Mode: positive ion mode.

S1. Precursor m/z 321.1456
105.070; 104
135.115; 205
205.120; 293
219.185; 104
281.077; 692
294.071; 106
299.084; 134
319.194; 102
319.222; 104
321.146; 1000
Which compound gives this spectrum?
Small ions: 105.070 C8H9+. No confident formula. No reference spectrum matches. Retention time: 432 s.

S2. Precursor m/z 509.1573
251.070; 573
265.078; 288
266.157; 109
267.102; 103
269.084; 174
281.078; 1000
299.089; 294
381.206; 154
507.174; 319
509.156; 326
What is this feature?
Likely formula C29H26O7 ([M+Na]+, ion C29H26NaO7+). This scan alone may not settle the call. Estimated probability 0.86. Retention time: 426 s.
Peak assignments: 251.070 = C16H11O3+; 267.102 = C17H15O3+; 281.078 = C15H14NaO4+; 299.089 = C15H16NaO5+; 509.156 = C29H26NaO7+ precursor

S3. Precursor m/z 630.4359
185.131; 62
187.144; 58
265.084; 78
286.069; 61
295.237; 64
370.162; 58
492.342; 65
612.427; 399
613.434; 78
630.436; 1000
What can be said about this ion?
Ion formula probably C35H61NNaO7+. Estimated probability 0.52. Retention time: 434 s.
Peak assignments: 612.427 = C35H59NNaO6+ loss of H2O; 613.434 = C35H60NNaO6+•; 630.436 = C35H61NNaO7+ precursor
Structure candidates for C35H61NO7 [M+Na]+, most likely first: Burnettramic acid A aglycone, CC(CCCCCCCC=CCC(O)CCCC(O)CCCCCCCO)CC(C)C(O)=C1C(=O)C2CC(O)CN2C1=O: 0.19; other: 0.81

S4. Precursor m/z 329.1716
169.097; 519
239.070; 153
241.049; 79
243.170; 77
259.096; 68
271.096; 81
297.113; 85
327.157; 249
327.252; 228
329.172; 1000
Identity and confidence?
No confident formula. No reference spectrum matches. Retention time: 434 s.

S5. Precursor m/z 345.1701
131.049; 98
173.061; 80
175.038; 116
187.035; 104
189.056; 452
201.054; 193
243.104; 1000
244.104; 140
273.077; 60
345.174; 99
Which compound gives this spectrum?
Likely formula C20H24O5 ([M+H]+, ion C20H25O5+). Some main peaks are unassigned, so the spectrum may be mixed. Retention time: 430 s.

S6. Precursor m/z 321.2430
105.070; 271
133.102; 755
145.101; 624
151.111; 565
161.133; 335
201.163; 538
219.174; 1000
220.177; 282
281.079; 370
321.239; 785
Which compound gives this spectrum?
Candidate ion formulas, none certain: C20H33O3+ 0.87. Under C20H33O3+: assigned ions: 219.174 C15H23O+, 201.163 C15H21+, 161.133 C12H17+, 151.111 C10H15O+, 145.101 C11H13+, 133.102 C10H13+, 105.070 C8H9+. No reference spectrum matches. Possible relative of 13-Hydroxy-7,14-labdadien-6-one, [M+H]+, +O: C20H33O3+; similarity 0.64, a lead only. Retention time: 428 s.

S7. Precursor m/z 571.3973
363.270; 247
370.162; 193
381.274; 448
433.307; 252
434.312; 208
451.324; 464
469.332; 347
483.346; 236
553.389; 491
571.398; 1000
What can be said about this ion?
Ion formula C35H55O6+; adduct and structure open. This scan alone may not settle the call. Retention time: 433 s.

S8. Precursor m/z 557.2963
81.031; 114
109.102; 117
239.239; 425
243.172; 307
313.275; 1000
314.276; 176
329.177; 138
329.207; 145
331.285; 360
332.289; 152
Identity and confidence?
Tentatively the lipid SQMG 16:0 (C25H48O11S, [M+H]+). This scan alone may not settle the call. Estimated probability 0.52. Retention time: 435 s.
Peak assignments: 109.102 = C8H13+; 313.275 = C19H37O3+; 331.285 = C19H39O4+

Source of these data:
Organism: Citrus sinensis
Acquired on: maXis 4G
Preparation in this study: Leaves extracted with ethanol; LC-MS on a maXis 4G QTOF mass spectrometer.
Extract: ethanol
Material: leaf
Method: maXis 4G LC-MS
Dataset: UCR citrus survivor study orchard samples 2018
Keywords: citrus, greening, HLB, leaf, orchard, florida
